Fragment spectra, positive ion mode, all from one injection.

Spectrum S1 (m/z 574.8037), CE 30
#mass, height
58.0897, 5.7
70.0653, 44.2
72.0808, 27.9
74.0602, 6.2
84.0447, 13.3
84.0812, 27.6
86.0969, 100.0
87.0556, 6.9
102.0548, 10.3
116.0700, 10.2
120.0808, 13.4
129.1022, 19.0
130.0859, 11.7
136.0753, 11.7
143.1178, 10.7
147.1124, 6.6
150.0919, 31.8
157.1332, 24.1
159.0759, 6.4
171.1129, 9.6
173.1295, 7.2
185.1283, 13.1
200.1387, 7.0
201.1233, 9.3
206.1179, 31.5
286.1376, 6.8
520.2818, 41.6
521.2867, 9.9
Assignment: Small ions: 171.1129 C8H15N2O2+, 157.1332 C8H17N2O+, 150.0919 C9H12NO+, 147.1124 C6H15N2O2+, 143.1178 C7H15N2O+, 136.0753 C8H10NO+, 130.0859 C6H12NO2+, 129.1022 C6H13N2O+, 120.0808 C8H10N+, 102.0548 C4H8NO2+, 87.0556 C3H7N2O+, 86.0969 C5H12N+, 84.0812 C5H10N+, 84.0447 C4H6NO+, 74.0602 C3H8NO+, 72.0808 C4H10N+, 70.0653 C4H8N+. Possible markers: 86.0969 (leucine or isoleucine immonium), 84.0812 (lysine or pipecolate immonium), 70.0653 (proline immonium). Elutes at 467 s.

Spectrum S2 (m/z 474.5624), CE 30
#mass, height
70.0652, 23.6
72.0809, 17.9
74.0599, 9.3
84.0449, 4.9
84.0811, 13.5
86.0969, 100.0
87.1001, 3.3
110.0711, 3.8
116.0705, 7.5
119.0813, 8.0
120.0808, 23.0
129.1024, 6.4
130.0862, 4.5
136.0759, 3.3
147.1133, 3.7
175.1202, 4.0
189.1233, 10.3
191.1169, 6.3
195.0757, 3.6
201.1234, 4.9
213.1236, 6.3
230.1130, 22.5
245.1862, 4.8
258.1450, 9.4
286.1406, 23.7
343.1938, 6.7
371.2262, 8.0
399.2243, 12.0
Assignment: Small ions: 129.1024 C6H13N2O+, 120.0808 C8H10N+, 119.0813 C4H11N2O2+, 116.0705 C5H10NO2+, 86.0969 C5H12N+, 84.0811 C5H10N+, 74.0599 C3H8NO+, 72.0809 C4H10N+, 70.0652 C4H8N+. Possible markers: 120.0808 (phenylalanine immonium), 86.0969 (leucine or isoleucine immonium), 70.0652 (proline immonium). The spectrum may be mixed. Elutes at 468 s.

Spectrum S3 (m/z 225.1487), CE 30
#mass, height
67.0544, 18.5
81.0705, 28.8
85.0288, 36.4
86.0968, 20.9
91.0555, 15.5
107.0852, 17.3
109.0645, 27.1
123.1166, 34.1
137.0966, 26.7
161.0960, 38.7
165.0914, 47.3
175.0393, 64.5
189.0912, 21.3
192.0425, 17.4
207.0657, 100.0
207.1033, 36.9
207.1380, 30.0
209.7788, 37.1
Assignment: Precursor loses H2O to 207.1380. Small ions: 165.0914 C10H13O2+, 137.0966 C9H13O+, 123.1166 C9H15+, 109.0645 C7H9O+, 107.0852 C8H11+, 86.0968 C5H12N+, 85.0288 C4H5O2+, 67.0544 C5H7+. Possible markers: 86.0968 (leucine or isoleucine immonium). The spectrum may be mixed. Elutes at 475 s.

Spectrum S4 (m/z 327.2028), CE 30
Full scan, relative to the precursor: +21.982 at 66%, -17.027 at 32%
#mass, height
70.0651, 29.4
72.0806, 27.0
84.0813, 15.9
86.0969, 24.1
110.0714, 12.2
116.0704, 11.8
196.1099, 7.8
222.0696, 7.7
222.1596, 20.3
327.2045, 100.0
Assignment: Ion formula probably C15H27N4O4+. Confidence 0.88. Elutes at 479 s.
Assigned peaks: 70.0651 C4H8N+ | 72.0806 C4H10N+ | 84.0813 C5H10N+ | 86.0969 C5H12N+ | 110.0714 C5H8N3+ | 116.0704 C5H10NO2+ | 196.1099 C11H16O3+• | 222.1596 C12H20N3O+ | 327.2045 C15H27N4O4+ (precursor)

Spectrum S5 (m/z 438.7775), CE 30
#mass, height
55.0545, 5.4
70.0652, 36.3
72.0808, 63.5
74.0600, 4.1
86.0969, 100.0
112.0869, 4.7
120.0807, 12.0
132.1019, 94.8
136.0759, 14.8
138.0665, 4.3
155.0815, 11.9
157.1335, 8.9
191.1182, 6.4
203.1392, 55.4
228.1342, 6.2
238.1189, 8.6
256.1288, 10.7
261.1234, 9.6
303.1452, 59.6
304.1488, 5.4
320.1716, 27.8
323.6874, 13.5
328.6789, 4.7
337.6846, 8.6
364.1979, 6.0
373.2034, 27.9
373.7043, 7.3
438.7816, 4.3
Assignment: Small ions: 157.1335 C8H17N2O+, 155.0815 C7H11N2O2+, 136.0759 C8H10NO+, 132.1019 C6H14NO2+, 120.0807 C8H10N+, 86.0969 C5H12N+, 72.0808 C4H10N+, 70.0652 C4H8N+, 55.0545 C4H7+. Possible markers: 86.0969 (leucine or isoleucine immonium), 70.0652 (proline immonium). The spectrum may be mixed. Elutes at 479 s.

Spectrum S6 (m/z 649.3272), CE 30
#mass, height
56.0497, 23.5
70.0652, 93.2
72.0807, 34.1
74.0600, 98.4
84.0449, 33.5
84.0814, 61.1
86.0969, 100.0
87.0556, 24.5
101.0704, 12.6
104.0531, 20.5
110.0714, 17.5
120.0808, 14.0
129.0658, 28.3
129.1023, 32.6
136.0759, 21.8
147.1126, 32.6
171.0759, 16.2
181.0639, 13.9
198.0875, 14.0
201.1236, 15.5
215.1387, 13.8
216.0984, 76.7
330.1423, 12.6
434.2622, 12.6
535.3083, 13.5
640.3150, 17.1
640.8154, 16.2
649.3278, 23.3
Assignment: Small ions: 147.1126 C6H15N2O2+, 136.0759 C8H10NO+, 129.1023 C6H13N2O+, 129.0658 C5H9N2O2+, 120.0808 C8H10N+, 110.0714 C5H8N3+, 87.0556 C3H7N2O+, 86.0969 C5H12N+, 84.0814 C5H10N+, 84.0449 C4H6NO+, 74.0600 C3H8NO+, 72.0807 C4H10N+, 70.0652 C4H8N+, 56.0497 C3H6N+. Possible markers: 136.0759 (tyrosine immonium), 110.0714 (histidine immonium), 86.0969 (leucine or isoleucine immonium). Ranked ion formulas (unconfirmed): C38H47F2N2O3S+, score 0.33. The spectrum may be mixed. Elutes at 479 s.

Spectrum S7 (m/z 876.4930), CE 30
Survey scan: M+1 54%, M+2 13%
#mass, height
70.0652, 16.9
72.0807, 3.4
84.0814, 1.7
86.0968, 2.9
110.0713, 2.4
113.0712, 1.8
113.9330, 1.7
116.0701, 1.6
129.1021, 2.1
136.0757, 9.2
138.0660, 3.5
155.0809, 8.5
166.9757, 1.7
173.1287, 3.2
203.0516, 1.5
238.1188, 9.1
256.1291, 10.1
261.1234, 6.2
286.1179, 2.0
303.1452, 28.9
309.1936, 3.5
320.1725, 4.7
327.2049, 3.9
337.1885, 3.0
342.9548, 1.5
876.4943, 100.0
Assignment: Small ions: 173.1287 C8H17N2O2+, 138.0660 C6H8N3O+, 136.0757 C8H10NO+, 129.1021 C6H13N2O+, 113.0712 C5H9N2O+, 110.0713 C5H8N3+, 86.0968 C5H12N+, 84.0814 C5H10N+, 72.0807 C4H10N+, 70.0652 C4H8N+. Possible markers: 136.0757 (tyrosine immonium), 70.0652 (proline immonium). Elutes at 481 s.

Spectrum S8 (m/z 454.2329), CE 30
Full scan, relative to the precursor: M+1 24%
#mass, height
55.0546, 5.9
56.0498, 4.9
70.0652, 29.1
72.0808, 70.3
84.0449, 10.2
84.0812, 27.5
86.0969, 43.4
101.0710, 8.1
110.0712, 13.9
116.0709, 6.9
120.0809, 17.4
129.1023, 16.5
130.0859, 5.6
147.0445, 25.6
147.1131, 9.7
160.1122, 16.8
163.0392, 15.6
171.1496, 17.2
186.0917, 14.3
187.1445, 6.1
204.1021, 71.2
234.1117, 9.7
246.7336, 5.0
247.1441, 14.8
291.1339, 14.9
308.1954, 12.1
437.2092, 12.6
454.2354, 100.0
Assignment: Ranked ion formulas (unconfirmed): C25H32N3O5+, score 0.55. If right, neutral C25H31N3O5, [M+H]+. Under C25H32N3O5+: assigned ions: 291.1339 C15H19N2O4+, 247.1441 C14H19N2O2+, 234.1117 C13H16NO3+, 204.1021 C12H14NO2+, 187.1445 C9H19N2O2+, 186.0917 C12H12NO+, 171.1496 C9H19N2O+, 163.0392 C9H7O3+, 160.1122 C11H14N+, 147.1131 C6H15N2O2+, 147.0445 C9H7O2+, 130.0859 C6H12NO2+, 129.1023 C6H13N2O+, 120.0809 C8H10N+, 116.0709 C5H10NO2+, 110.0712 C5H8N3+, 101.0710 C4H9N2O+, 86.0969 C5H12N+, 84.0812 C5H10N+, 84.0449 C4H6NO+, 72.0808 C4H10N+, 70.0652 C4H8N+, 56.0498 C3H6N+, 55.0546 C4H7+. Elutes at 481 s.

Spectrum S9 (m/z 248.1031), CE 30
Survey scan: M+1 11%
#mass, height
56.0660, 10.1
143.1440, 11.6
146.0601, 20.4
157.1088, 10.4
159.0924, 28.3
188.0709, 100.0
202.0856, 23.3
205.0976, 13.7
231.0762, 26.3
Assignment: Likely 2-(carbamoylamino)-3-(1H-indol-3-yl)propanoic acid, NC(=O)NC(Cc1c[nH]c2ccccc12)C(=O)O (C12H13N3O3, [M+H]+). Class: Carboxylic acids and derivatives. Confidence 0.73. Elutes at 483 s.
Possible structures for C12H13N3O3 [M+H]+ (probability): 2-(carbamoylamino)-3-(1H-indol-3-yl)propanoic acid, NC(=O)NC(Cc1c[nH]c2ccccc12)C(=O)O (0.73) | none of these (0.27)
Assigned peaks: 146.0601 C9H8NO+ | 159.0924 C10H11N2+ tryptophan immonium | 188.0709 C11H10NO2+ from *C(Cc1c[nH]c2ccccc12)C(=O)O | 205.0976 C11H13N2O2+ | 231.0762 C12H11N2O3+

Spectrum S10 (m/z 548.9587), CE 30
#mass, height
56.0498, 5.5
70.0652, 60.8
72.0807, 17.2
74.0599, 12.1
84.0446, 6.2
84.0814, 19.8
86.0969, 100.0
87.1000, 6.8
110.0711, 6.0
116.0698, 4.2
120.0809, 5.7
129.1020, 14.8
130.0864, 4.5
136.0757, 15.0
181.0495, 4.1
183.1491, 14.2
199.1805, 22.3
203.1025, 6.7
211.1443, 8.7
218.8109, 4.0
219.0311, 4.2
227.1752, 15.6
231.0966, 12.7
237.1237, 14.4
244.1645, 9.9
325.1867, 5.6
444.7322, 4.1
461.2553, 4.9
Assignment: Small ions: 136.0757 C8H10NO+, 129.1020 C6H13N2O+, 120.0809 C8H10N+, 110.0711 C5H8N3+, 86.0969 C5H12N+, 84.0814 C5H10N+, 84.0446 C4H6NO+, 74.0599 C3H8NO+, 72.0807 C4H10N+, 70.0652 C4H8N+, 56.0498 C3H6N+. Possible markers: 136.0757 (tyrosine immonium), 86.0969 (leucine or isoleucine immonium), 84.0814 (lysine or pipecolate immonium). The spectrum may be mixed. Elutes at 487 s.

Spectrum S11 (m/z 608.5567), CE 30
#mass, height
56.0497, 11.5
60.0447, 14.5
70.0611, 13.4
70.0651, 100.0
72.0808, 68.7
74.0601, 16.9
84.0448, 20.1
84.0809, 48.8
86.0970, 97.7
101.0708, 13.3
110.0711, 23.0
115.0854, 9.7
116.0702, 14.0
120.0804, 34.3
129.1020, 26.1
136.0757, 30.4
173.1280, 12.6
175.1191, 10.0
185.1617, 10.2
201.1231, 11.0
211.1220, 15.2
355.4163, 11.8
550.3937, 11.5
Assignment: Small ions: 136.0757 C8H10NO+, 129.1020 C6H13N2O+, 120.0804 C8H10N+, 116.0702 C5H10NO2+, 110.0711 C5H8N3+, 101.0708 C4H9N2O+, 86.0970 C5H12N+, 84.0809 C5H10N+, 84.0448 C4H6NO+, 74.0601 C3H8NO+, 72.0808 C4H10N+, 70.0651 C4H8N+, 60.0447 C2H6NO+, 56.0497 C3H6N+. Possible markers: 136.0757 (tyrosine immonium), 120.0804 (phenylalanine immonium), 110.0711 (histidine immonium). Elutes at 489 s.

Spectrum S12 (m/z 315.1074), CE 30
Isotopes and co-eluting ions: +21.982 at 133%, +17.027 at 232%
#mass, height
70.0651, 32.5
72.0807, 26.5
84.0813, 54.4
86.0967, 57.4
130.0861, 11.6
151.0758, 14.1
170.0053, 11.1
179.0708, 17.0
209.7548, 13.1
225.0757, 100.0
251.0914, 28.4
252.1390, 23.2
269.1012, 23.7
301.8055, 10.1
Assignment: Precursor loses CH2O2 to 269.1012, CH2O2 + H2O to 251.0914. Small ions: 151.0758 C9H11O2+, 130.0861 C6H12NO2+, 86.0967 C5H12N+, 84.0813 C5H10N+, 72.0807 C4H10N+, 70.0651 C4H8N+. Possible markers: 86.0967 (leucine or isoleucine immonium), 84.0813 (lysine or pipecolate immonium), 70.0651 (proline immonium). Elutes at 491 s.

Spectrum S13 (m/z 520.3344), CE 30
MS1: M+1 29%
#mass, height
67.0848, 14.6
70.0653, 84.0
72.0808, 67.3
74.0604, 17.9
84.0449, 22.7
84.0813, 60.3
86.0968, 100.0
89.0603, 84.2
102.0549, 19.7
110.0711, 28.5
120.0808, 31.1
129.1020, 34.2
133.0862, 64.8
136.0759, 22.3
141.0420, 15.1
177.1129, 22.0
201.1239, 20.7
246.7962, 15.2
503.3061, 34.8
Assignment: Ranked ion formulas (unconfirmed): C23H46N5O8+, score 0.74. Under C23H46N5O8+: fragments: 201.1239 C9H17N2O3+, 136.0759 C8H10NO+, 133.0862 C6H13O3+, 129.1020 C6H13N2O+, 120.0808 C8H10N+, 110.0711 C5H8N3+, 102.0549 C4H8NO2+, 89.0603 C4H9O2+, 86.0968 C5H12N+, 84.0813 C5H10N+, 84.0449 C4H6NO+, 74.0604 C3H8NO+, 72.0808 C4H10N+, 70.0653 C4H8N+. Elutes at 494 s.

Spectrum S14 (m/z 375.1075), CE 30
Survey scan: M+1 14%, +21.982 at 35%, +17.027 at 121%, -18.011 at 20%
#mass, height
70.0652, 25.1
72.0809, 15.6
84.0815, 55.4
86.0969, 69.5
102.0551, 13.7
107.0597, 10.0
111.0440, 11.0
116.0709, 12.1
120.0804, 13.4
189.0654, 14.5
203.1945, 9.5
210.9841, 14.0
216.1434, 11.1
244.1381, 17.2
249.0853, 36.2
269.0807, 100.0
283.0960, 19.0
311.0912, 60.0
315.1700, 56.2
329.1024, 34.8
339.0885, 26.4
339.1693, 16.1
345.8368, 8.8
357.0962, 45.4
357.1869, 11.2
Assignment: Precursor loses H2O to 357.0962, CH2O2 to 329.1024, CH2O2 + H2O to 311.0912. Small ions: 120.0804 C8H10N+, 116.0709 C5H10NO2+, 111.0440 C6H7O2+, 102.0551 C4H8NO2+, 86.0969 C5H12N+, 72.0809 C4H10N+, 70.0652 C4H8N+. Possible markers: 86.0969 (leucine or isoleucine immonium), 70.0652 (proline immonium). Ranked ion formulas (unconfirmed): C11H23N2O10S+, score 0.50. Elutes at 495 s.

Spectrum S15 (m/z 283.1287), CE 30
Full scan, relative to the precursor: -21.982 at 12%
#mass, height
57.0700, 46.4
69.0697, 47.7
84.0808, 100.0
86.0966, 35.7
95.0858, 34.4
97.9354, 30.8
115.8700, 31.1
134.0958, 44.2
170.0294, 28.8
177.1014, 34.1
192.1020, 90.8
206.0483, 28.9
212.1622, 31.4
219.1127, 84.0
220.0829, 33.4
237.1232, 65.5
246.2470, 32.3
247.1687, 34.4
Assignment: Ion formula probably C13H19N2O5+. Another ion of the same compound would help confirm this. Confidence 0.88. Elutes at 495 s.
Assigned peaks: 57.0700 C4H9+ | 69.0697 C5H9+ | 84.0808 C5H10N+ | 86.0966 C5H12N+ | 95.0858 C7H11+ | 134.0958 C9H12N+ | 177.1014 C10H13N2O+ | 192.1020 C11H14NO2+ | 219.1127 C12H15N2O2+ | 237.1232 C12H17N2O3+

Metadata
Acquired on: Thermo Q Exactive Orbitrap
Preparation in this study: Intestinal contents lysed in acetonitrile/methanol/ammonium bicarbonate, proteins precipitated with methanol, dried and reconstituted; RPLC positive mode on Hypersil Gold C18, Q Exactive HF Orbitrap, 30 min gradient.
Run type: pooled QC
Sample metadata: material: Feces; chromatography: Reversed phase; Thermo Hypersil GOLD aQ (100 x 2.1mm,1.9um)
Project: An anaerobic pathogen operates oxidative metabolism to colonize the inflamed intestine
